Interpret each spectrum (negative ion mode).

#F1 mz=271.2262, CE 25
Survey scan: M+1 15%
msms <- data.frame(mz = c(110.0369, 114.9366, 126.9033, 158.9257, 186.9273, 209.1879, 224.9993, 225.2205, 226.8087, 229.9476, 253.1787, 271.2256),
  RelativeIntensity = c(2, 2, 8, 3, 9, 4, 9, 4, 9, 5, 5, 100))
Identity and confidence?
Tentative composition C16H31O3-. It comes off at 0.5 min.

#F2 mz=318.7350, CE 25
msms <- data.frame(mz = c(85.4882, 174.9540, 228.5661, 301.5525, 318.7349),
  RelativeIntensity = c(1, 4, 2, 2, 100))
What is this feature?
Likely inorganic or metal-containing ion. A better scan would help confirm this. It comes off at 0.9 min.

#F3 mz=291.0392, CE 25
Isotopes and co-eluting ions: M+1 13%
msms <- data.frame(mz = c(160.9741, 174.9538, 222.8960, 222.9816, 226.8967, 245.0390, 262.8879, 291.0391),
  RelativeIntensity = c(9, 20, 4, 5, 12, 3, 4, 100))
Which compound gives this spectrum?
Likely inorganic or metal-containing ion. It comes off at 0.5 min.

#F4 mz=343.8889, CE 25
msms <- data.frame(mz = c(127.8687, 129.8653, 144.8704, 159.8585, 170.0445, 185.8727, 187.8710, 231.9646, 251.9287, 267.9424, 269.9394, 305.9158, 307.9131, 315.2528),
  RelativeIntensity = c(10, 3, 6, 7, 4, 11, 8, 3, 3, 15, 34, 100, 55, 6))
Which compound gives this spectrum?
Likely inorganic or metal-containing ion. It comes off at 0.9 min.

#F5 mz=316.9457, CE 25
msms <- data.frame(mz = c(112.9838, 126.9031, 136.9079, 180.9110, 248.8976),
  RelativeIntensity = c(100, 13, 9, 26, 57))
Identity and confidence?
Likely inorganic or metal-containing ion. The spectrum may be mixed. It comes off at 0.6 min.

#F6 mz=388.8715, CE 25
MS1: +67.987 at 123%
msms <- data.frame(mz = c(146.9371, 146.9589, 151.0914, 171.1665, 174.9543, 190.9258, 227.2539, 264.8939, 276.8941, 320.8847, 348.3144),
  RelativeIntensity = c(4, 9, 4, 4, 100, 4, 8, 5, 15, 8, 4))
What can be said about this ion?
Likely inorganic or metal-containing ion. It comes off at 0.5 min.

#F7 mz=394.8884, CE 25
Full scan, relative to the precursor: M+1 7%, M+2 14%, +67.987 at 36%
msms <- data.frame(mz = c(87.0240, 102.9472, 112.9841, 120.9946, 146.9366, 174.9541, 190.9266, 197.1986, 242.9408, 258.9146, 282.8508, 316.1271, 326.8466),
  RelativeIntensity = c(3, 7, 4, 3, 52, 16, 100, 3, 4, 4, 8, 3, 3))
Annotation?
Likely inorganic or metal-containing ion. It comes off at 0.6 min.

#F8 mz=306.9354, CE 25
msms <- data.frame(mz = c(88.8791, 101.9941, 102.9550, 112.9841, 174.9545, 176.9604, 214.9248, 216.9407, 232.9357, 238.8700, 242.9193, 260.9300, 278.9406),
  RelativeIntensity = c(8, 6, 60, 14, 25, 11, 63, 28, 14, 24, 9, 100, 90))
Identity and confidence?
Likely inorganic or metal-containing ion. It comes off at 0.6 min.

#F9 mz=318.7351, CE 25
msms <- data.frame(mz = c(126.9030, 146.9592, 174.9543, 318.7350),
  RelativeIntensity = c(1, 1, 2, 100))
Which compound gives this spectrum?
Likely inorganic or metal-containing ion. A better scan would help confirm this. It comes off at 0.7 min.

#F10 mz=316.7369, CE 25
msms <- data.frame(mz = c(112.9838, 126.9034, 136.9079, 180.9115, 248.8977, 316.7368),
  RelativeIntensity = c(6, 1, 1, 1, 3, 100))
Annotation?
Likely inorganic or metal-containing ion. It comes off at 0.7 min.

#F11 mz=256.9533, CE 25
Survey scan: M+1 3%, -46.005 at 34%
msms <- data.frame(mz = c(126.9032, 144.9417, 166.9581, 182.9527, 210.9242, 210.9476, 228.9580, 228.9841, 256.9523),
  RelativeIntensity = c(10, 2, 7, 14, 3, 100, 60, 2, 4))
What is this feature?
Likely inorganic or metal-containing ion. It comes off at 0.5 min.

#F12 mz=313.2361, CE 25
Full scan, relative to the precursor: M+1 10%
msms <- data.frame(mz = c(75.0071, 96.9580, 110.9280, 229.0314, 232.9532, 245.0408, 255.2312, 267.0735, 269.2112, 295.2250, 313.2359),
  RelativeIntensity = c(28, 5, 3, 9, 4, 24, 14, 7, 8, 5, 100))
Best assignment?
Tentative composition C18H33O4-. A better scan would help confirm this. It comes off at 0.9 min.

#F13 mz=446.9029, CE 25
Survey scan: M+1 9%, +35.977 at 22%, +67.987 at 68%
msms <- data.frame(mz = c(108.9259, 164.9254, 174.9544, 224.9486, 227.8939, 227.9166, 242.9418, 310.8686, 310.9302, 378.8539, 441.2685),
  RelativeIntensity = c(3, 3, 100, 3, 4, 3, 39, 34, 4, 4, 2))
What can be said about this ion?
Likely inorganic or metal-containing ion. It comes off at 0.5 min.

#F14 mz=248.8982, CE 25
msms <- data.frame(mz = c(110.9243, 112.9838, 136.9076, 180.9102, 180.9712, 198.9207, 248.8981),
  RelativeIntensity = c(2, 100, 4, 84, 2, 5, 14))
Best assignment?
Likely inorganic or metal-containing ion. The spectrum may be mixed. It comes off at 0.8 min.

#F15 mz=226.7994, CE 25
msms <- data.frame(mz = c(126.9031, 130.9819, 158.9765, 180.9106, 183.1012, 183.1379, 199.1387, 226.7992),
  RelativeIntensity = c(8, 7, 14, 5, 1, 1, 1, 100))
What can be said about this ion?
Likely inorganic or metal-containing ion. It comes off at 0.5 min.

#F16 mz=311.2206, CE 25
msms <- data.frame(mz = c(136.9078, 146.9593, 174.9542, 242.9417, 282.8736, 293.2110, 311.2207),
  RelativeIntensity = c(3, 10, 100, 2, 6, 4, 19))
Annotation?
Tentative composition C18H31O4-. A better scan would help confirm this. Much of the strong signal is not assigned to this ion. The spectrum may be mixed. It comes off at 0.7 min.

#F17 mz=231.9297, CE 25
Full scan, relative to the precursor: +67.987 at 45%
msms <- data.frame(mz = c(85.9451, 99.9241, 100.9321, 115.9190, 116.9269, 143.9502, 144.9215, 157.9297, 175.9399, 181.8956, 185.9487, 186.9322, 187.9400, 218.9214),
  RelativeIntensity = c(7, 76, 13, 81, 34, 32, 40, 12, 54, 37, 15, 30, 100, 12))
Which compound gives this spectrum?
Likely inorganic or metal-containing ion. It comes off at 0.8 min.

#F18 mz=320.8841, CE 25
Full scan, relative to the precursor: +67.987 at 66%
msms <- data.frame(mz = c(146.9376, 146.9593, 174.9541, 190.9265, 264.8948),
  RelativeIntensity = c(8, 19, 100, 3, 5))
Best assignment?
Likely inorganic or metal-containing ion. It comes off at 0.7 min.

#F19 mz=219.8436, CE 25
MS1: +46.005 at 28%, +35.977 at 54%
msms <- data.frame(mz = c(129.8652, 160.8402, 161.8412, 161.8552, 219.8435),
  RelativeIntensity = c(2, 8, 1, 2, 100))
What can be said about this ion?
Likely inorganic or metal-containing ion. A better scan would help confirm this. It comes off at 0.9 min.

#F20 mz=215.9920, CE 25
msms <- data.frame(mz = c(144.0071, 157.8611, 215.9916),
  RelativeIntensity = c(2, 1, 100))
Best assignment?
Likely inorganic or metal-containing ion. A better scan would help confirm this. The spectrum may be mixed. It comes off at 0.6 min.

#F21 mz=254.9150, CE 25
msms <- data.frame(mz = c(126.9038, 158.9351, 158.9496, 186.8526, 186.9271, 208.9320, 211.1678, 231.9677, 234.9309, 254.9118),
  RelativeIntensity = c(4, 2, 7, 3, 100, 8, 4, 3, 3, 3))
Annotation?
Likely inorganic or metal-containing ion. The spectrum may be mixed. It comes off at 0.6 min.

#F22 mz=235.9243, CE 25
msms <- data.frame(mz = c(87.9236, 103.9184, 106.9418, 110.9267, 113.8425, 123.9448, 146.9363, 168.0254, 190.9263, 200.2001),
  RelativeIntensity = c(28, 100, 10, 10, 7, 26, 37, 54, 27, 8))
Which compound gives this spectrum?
Likely inorganic or metal-containing ion. It comes off at 0.6 min.

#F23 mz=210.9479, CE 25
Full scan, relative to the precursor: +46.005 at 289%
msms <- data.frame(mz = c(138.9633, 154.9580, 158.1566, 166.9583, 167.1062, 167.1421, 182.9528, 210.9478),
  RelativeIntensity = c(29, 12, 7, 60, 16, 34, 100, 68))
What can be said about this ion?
Likely inorganic or metal-containing ion. It comes off at 0.5 min.

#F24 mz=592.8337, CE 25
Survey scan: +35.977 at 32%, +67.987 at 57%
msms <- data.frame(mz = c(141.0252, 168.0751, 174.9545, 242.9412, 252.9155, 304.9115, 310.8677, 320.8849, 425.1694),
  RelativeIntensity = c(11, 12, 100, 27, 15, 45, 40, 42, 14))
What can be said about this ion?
Likely inorganic or metal-containing ion. It comes off at 0.5 min.

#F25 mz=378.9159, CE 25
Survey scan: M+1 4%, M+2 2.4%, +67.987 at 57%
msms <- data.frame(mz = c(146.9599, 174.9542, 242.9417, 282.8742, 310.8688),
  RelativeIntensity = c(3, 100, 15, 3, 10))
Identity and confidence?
Likely inorganic or metal-containing ion. It comes off at 0.6 min.

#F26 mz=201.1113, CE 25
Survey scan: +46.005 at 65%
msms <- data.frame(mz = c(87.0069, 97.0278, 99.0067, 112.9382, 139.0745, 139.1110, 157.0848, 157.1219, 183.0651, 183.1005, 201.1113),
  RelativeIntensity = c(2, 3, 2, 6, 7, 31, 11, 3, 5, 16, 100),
  annotation = c(NA, "C5H5O2- loss of C5H12O2", NA, NA, "C8H11O2- loss of C2H6O2", "C9H15O- loss of CH2O3", "C8H13O3- loss of C2H4O", "C9H17O2- loss of CO2", NA, "C10H15O3- loss of H2O", "precursor"))
Annotation?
Tentative composition C10H17O4-. It comes off at 0.6 min.

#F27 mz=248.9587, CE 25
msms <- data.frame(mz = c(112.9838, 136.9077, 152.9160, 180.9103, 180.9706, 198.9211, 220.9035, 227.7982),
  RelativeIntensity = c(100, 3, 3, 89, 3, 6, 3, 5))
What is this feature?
Likely inorganic or metal-containing ion. The spectrum may be mixed. It comes off at 0.6 min.

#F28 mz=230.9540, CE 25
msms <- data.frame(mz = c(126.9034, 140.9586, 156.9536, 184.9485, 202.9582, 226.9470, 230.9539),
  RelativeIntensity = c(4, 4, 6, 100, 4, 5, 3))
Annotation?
Likely inorganic or metal-containing ion. It comes off at 0.6 min.

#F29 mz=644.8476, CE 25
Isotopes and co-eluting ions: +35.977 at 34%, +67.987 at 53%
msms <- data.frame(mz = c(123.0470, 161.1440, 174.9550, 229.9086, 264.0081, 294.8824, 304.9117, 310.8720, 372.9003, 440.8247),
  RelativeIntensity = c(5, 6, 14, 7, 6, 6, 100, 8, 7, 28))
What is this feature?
Likely inorganic or metal-containing ion. It comes off at 0.5 min.

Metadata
Species: Mus musculus
Acquired on: Thermo Q Exactive Plus Orbitrap
Study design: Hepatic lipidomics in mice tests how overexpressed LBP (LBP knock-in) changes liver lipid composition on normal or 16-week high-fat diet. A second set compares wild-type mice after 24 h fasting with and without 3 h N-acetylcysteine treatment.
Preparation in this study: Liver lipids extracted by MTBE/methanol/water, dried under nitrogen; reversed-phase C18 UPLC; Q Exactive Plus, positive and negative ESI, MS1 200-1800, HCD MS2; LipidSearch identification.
Genotype: LBP overexpression knock-in (LBP KI/KI)
Time: 16 weeks
Method: negative mode, reversed phase C18
Treatment: high-fat diet
Material: liver
Project: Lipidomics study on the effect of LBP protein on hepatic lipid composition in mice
